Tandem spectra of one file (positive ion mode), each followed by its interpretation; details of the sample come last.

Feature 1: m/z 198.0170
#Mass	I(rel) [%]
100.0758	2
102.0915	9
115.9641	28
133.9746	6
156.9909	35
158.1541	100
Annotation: Unknown. Elutes at 5.1 min.

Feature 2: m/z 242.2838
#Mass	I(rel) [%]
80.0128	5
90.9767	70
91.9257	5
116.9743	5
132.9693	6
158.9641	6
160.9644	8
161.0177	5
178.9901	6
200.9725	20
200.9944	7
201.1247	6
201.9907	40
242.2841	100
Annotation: Best ion formula, uncertain: C16H36N+. Some main peaks are unassigned, so the spectrum may be mixed. Elutes at 5.1 min.

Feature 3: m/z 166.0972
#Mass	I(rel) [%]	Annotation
82.9450	5
83.0604	5	C4H7N2+ (loss of C4H5NO)
84.0443	5	C4H6NO+ (loss of C4H6N2)
85.0761	33	C4H9N2+ (loss of C4H3NO)
124.0869	100	C6H10N3+ (loss of C2H2O)
125.0709	18	C6H9N2O+ (loss of C2H3N)
125.0821	16
125.0902	8
126.0548	6
126.0661	15	C5H8N3O+ (loss of C3H4)
148.0871	5	C8H10N3+ (loss of H2O)
166.0972	26	C8H12N3O+ (precursor)
Annotation: C8H12N3O+; most likely C8H11N3O as [M+H]+. No structure assigned. Elutes at 5.2 min.
Ranked candidates for C8H11N3O [M+H]+: N-(2,5-dimethylpyrimidin-4-yl)acetamide, CC(=O)Nc1nc(C)ncc1C (in silico), p=9%; CC(=O)Nc1cnc(C)nc1C (in silico), p=4%; CC(=O)Nc1nc(C)cnc1C (in silico), p=4%; none of these, p=83%

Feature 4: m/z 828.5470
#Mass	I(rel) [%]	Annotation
81.0700	6	C6H9+
86.0965	70	C5H12N+
87.0996	6
91.9252	8
95.0856	6	C7H11+
146.9818	89	C2H5NaO4P+
184.0732	100
188.0080	7	C4H8NNaO4P+
267.3260	6
279.0182	6
286.7177	6
382.0741	7
438.1156	6
623.5111	8
645.4844	86
646.4873	41
769.4777	53	C43H71NaO8P+ (loss of C3H9N)
770.4791	26
806.3236	7
828.5531	44	C46H80NNaO8P+ (precursor)
Annotation: Best ion formula, uncertain: C46H80NNaO8P+. Class: Glycerophospholipids. Elutes at 5.3 min.

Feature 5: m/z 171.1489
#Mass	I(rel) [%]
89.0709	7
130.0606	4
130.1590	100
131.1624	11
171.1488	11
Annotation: Best ion formula, uncertain: C9H19N2O+. The call may need more than this one scan. Some main peaks are unassigned, so the spectrum may be mixed. Elutes at 5.3 min.

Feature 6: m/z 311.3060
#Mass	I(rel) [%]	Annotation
85.1017	3
135.0029	2
184.8889	7
270.2789	100	C17H36NO+ (loss of C2H3N)
271.2824	22
311.3057	28	C19H39N2O+ (precursor)
Annotation: Best ion formula, uncertain: C19H39N2O+. Elutes at 5.8 min.

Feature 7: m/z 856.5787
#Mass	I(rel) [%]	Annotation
86.0965	58	C5H12N+
146.9820	69	C2H5NaO4P+
178.0507	5	C9H8NO3+
184.0736	100
193.0234	5	C4H11NaO5P+
452.0927	6
482.8737	5
673.5178	63
674.5171	31
797.5062	37	C45H75NaO8P+ (loss of C3H9N)
798.5187	9
856.5815	29	C48H84NNaO8P+ (precursor)
Annotation: Best ion formula, uncertain: C48H84NNaO8P+. This scan alone may not settle the call. Elutes at 5.8 min.

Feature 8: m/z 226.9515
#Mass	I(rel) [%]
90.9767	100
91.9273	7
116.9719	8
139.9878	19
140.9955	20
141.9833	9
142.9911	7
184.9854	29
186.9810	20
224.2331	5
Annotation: Reads as inorganic or metal-containing ion. Elutes at 5.8 min.

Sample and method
Acquired on: Q Exactive
Run type: blank
Method: C18 RP-UHPLC, Q Exactive, positive mode
Accession: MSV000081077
